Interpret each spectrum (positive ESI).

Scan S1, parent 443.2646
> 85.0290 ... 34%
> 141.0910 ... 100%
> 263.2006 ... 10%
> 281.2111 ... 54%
Ion formula C23H39O8+; adduct and structure open. This scan alone may not settle the call. tR 402 s.
Peaks:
- 85.0290: C4H5O2+
- 141.0910: C8H13O2+
- 263.2006: C17H27O2+
- 281.2111: C17H29O3+

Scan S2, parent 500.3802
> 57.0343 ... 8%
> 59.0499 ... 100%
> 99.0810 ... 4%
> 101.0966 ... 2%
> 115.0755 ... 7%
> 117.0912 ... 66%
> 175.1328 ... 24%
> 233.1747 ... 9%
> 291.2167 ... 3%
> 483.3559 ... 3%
Likely PPG (8), CC(O)COC(C)COC(C)COC(C)COC(C)COC(C)COC(C)COC(C)CO (C24H50O9, [M+NH4]+). Class: Organooxygen compounds. tR 403 s.
Ranked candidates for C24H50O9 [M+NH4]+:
- PPG (8), CC(O)COC(C)COC(C)COC(C)COC(C)COC(C)COC(C)COC(C)CO 0.72
- CC(O)COC(C)COC(C)COC(C)COCC(C)OCC(C)OCC(C)OCC(C)O 0.06
- other 0.22
Peaks:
- 57.0343: C3H5O+
- 59.0499: C3H7O+
- 115.0755: C6H11O2+
- 117.0912: C6H13O2+
- 175.1328: C9H19O3+
- 233.1747: C12H25O4+

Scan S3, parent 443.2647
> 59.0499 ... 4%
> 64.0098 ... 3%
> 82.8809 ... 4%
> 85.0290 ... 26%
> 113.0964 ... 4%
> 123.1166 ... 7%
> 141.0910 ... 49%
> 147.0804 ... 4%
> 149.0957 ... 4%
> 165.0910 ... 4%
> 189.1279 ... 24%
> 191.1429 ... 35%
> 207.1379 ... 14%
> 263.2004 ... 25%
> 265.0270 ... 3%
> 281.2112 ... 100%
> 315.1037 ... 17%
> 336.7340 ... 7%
C23H39O8+; most likely C23H38O8 as [M+H]+. No structure assigned. tR 399 s.
Peaks:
- 85.0290: C4H5O2+
- 123.1166: C9H15+
- 141.0910: C8H13O2+
- 147.0804: C10H11O+
- 165.0910: C10H13O2+
- 189.1279: C13H17O+
- 191.1429: C13H19O+
- 207.1379: C13H19O2+
- 263.2004: C17H27O2+
- 281.2112: C17H29O3+

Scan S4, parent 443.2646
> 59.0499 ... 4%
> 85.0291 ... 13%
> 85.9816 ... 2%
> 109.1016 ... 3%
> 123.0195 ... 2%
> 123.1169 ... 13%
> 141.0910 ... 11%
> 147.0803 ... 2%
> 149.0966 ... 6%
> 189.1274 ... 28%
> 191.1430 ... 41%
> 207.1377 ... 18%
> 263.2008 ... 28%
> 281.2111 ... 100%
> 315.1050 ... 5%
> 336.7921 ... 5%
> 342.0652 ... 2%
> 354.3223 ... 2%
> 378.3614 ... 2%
C23H39O8+; most likely C23H38O8 as [M+H]+. No structure assigned. tR 399 s.
Peaks:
- 85.0291: C4H5O2+
- 123.1169: C9H15+
- 141.0910: C8H13O2+
- 149.0966: C10H13O+
- 189.1274: C13H17O+
- 191.1430: C13H19O+
- 207.1377: C13H19O2+
- 263.2008: C17H27O2+
- 281.2111: C17H29O3+

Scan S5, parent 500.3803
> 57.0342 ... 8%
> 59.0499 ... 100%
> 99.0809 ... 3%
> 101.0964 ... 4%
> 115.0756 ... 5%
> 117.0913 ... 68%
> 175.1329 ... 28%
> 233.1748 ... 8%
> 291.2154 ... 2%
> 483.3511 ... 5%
Likely PPG (8), CC(O)COC(C)COC(C)COC(C)COC(C)COC(C)COC(C)COC(C)CO (C24H50O9, [M+NH4]+). Class: Organooxygen compounds. tR 397 s.
Ranked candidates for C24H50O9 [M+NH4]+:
- PPG (8), CC(O)COC(C)COC(C)COC(C)COC(C)COC(C)COC(C)COC(C)CO 0.72
- CC(O)COC(C)COC(C)COC(C)COCC(C)OCC(C)OCC(C)OCC(C)O 0.06
- other 0.22
Peaks:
- 57.0342: C3H5O+
- 59.0499: C3H7O+
- 115.0756: C6H11O2+
- 117.0913: C6H13O2+
- 175.1329: C9H19O3+
- 233.1748: C12H25O4+
- 483.3511: C24H51O9+

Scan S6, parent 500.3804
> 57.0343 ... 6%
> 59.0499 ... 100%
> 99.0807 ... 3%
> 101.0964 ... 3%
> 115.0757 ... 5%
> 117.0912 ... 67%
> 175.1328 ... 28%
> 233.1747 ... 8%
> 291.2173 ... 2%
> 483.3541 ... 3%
Likely PPG (8), CC(O)COC(C)COC(C)COC(C)COC(C)COC(C)COC(C)COC(C)CO (C24H50O9, [M+NH4]+). Class: Organooxygen compounds. tR 399 s.
Ranked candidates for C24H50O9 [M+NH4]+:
- PPG (8), CC(O)COC(C)COC(C)COC(C)COC(C)COC(C)COC(C)COC(C)CO 0.72
- CC(O)COC(C)COC(C)COC(C)COCC(C)OCC(C)OCC(C)OCC(C)O 0.06
- other 0.22
Peaks:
- 57.0343: C3H5O+
- 59.0499: C3H7O+
- 115.0757: C6H11O2+
- 117.0912: C6H13O2+
- 175.1328: C9H19O3+
- 233.1747: C12H25O4+

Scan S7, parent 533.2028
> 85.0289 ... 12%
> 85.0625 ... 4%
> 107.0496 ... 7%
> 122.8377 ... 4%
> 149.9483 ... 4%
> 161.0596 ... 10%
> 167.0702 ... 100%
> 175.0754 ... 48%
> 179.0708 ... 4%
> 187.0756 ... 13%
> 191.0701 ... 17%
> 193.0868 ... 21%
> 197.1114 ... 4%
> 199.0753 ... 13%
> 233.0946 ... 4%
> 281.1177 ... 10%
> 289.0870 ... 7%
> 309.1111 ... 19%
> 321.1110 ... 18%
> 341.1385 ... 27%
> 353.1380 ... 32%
Tentatively COc1cc(C2Oc3c(OC)cc(C=CCO)cc3C2COC2OC(CO)C(O)C(O)C2O)cc(OC)c1O or a related isomer (C27H34O12, [M+H-H2O]+). Class: 2-arylbenzofuran flavonoids. tR 397 s.
Peaks:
- 85.0289: C4H5O2+
- 107.0496: C7H7O+
- 161.0596: C10H9O2+
- 167.0702: C9H11O3+
- 175.0754: C11H11O2+
- 187.0756: C12H11O2+
- 191.0701: C11H11O3+
- 193.0868: C11H13O3+
- 199.0753: C13H11O2+
- 281.1177: C18H17O3+
- 289.0870: C19H13O3+
- 309.1111: C19H17O4+
- 321.1110: C20H17O4+
- 341.1385: C20H21O5+
- 353.1380: C21H21O5+

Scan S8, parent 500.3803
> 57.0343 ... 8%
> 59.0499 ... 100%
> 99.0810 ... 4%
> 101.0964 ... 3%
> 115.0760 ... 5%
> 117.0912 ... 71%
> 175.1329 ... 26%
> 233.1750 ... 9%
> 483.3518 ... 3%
Likely PPG (8), CC(O)COC(C)COC(C)COC(C)COC(C)COC(C)COC(C)COC(C)CO (C24H50O9, [M+NH4]+). Class: Organooxygen compounds. tR 398 s.
Ranked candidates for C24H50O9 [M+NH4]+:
- PPG (8), CC(O)COC(C)COC(C)COC(C)COC(C)COC(C)COC(C)COC(C)CO 0.72
- CC(O)COC(C)COC(C)COC(C)COCC(C)OCC(C)OCC(C)OCC(C)O 0.06
- other 0.22
Peaks:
- 57.0343: C3H5O+
- 59.0499: C3H7O+
- 115.0760: C6H11O2+
- 117.0912: C6H13O2+
- 175.1329: C9H19O3+
- 233.1750: C12H25O4+

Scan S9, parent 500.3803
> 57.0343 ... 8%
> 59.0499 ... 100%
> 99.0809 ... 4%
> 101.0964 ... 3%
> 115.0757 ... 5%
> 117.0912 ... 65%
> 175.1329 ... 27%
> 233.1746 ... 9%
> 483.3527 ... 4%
Likely PPG (8), CC(O)COC(C)COC(C)COC(C)COC(C)COC(C)COC(C)COC(C)CO (C24H50O9, [M+NH4]+). Class: Organooxygen compounds. tR 400 s.
Ranked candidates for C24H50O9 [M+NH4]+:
- PPG (8), CC(O)COC(C)COC(C)COC(C)COC(C)COC(C)COC(C)COC(C)CO 0.72
- CC(O)COC(C)COC(C)COC(C)COCC(C)OCC(C)OCC(C)OCC(C)O 0.06
- other 0.22
Peaks:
- 57.0343: C3H5O+
- 59.0499: C3H7O+
- 115.0757: C6H11O2+
- 117.0912: C6H13O2+
- 175.1329: C9H19O3+
- 233.1746: C12H25O4+

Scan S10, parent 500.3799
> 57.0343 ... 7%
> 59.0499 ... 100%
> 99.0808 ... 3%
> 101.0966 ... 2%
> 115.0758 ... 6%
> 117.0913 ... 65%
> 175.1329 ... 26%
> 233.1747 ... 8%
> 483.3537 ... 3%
Likely PPG (8), CC(O)COC(C)COC(C)COC(C)COC(C)COC(C)COC(C)COC(C)CO (C24H50O9, [M+NH4]+). Class: Organooxygen compounds. tR 402 s.
Ranked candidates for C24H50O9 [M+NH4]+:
- PPG (8), CC(O)COC(C)COC(C)COC(C)COC(C)COC(C)COC(C)COC(C)CO 0.72
- CC(O)COC(C)COC(C)COC(C)COCC(C)OCC(C)OCC(C)OCC(C)O 0.06
- other 0.22
Peaks:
- 57.0343: C3H5O+
- 59.0499: C3H7O+
- 115.0758: C6H11O2+
- 117.0913: C6H13O2+
- 175.1329: C9H19O3+
- 233.1747: C12H25O4+

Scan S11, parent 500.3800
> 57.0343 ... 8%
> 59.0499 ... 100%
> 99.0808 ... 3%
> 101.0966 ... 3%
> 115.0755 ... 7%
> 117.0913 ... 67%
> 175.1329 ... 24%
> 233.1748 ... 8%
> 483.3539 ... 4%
Likely PPG (8), CC(O)COC(C)COC(C)COC(C)COC(C)COC(C)COC(C)COC(C)CO (C24H50O9, [M+NH4]+). Class: Organooxygen compounds. tR 401 s.
Ranked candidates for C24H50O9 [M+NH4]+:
- PPG (8), CC(O)COC(C)COC(C)COC(C)COC(C)COC(C)COC(C)COC(C)CO 0.72
- CC(O)COC(C)COC(C)COC(C)COCC(C)OCC(C)OCC(C)OCC(C)O 0.06
- other 0.22
Peaks:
- 57.0343: C3H5O+
- 59.0499: C3H7O+
- 115.0755: C6H11O2+
- 117.0913: C6H13O2+
- 175.1329: C9H19O3+
- 233.1748: C12H25O4+

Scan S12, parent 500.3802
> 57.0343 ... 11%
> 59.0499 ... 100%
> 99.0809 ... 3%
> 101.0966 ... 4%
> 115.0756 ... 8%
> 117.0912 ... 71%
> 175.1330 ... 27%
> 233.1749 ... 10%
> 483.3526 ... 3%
Likely PPG (8), CC(O)COC(C)COC(C)COC(C)COC(C)COC(C)COC(C)COC(C)CO (C24H50O9, [M+NH4]+). Class: Organooxygen compounds. tR 404 s.
Ranked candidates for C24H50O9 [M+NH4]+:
- PPG (8), CC(O)COC(C)COC(C)COC(C)COC(C)COC(C)COC(C)COC(C)CO 0.72
- CC(O)COC(C)COC(C)COC(C)COCC(C)OCC(C)OCC(C)OCC(C)O 0.06
- other 0.22
Peaks:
- 57.0343: C3H5O+
- 59.0499: C3H7O+
- 115.0756: C6H11O2+
- 117.0912: C6H13O2+
- 175.1330: C9H19O3+
- 233.1749: C12H25O4+

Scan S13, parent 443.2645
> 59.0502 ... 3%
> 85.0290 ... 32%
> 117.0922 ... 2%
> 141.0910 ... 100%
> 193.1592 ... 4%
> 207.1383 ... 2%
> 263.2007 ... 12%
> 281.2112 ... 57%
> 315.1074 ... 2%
Ion formula C23H39O8+; adduct and structure open. This scan alone may not settle the call. tR 402 s.
Peaks:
- 85.0290: C4H5O2+
- 141.0910: C8H13O2+
- 193.1592: C13H21O+
- 263.2007: C17H27O2+
- 281.2112: C17H29O3+

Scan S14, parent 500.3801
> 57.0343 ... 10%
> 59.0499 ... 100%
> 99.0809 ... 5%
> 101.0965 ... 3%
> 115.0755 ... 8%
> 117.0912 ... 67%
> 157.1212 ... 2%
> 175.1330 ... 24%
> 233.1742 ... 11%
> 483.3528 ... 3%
Likely PPG (8), CC(O)COC(C)COC(C)COC(C)COC(C)COC(C)COC(C)COC(C)CO (C24H50O9, [M+NH4]+). Class: Organooxygen compounds. tR 405 s.
Ranked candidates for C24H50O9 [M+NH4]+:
- PPG (8), CC(O)COC(C)COC(C)COC(C)COC(C)COC(C)COC(C)COC(C)CO 0.72
- CC(O)COC(C)COC(C)COC(C)COCC(C)OCC(C)OCC(C)OCC(C)O 0.06
- other 0.22
Peaks:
- 57.0343: C3H5O+
- 59.0499: C3H7O+
- 99.0809: C6H11O+
- 115.0755: C6H11O2+
- 117.0912: C6H13O2+
- 175.1330: C9H19O3+
- 233.1742: C12H25O4+

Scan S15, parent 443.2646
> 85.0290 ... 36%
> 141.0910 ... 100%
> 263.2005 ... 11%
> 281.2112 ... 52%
Ion formula C23H39O8+; adduct and structure open. This scan alone may not settle the call. tR 401 s.
Peaks:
- 85.0290: C4H5O2+
- 141.0910: C8H13O2+
- 263.2005: C17H27O2+
- 281.2112: C17H29O3+

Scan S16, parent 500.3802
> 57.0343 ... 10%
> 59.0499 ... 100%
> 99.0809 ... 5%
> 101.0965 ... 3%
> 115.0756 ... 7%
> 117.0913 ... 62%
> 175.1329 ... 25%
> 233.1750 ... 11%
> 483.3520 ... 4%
Likely PPG (8), CC(O)COC(C)COC(C)COC(C)COC(C)COC(C)COC(C)COC(C)CO (C24H50O9, [M+NH4]+). Class: Organooxygen compounds. tR 405 s.
Ranked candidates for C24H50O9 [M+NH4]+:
- PPG (8), CC(O)COC(C)COC(C)COC(C)COC(C)COC(C)COC(C)COC(C)CO 0.72
- CC(O)COC(C)COC(C)COC(C)COCC(C)OCC(C)OCC(C)OCC(C)O 0.06
- other 0.22
Peaks:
- 57.0343: C3H5O+
- 59.0499: C3H7O+
- 99.0809: C6H11O+
- 115.0756: C6H11O2+
- 117.0913: C6H13O2+
- 175.1329: C9H19O3+
- 233.1750: C12H25O4+

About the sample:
Source: Hydnophytum simplex
Instrument: Orbitrap Fusion
Run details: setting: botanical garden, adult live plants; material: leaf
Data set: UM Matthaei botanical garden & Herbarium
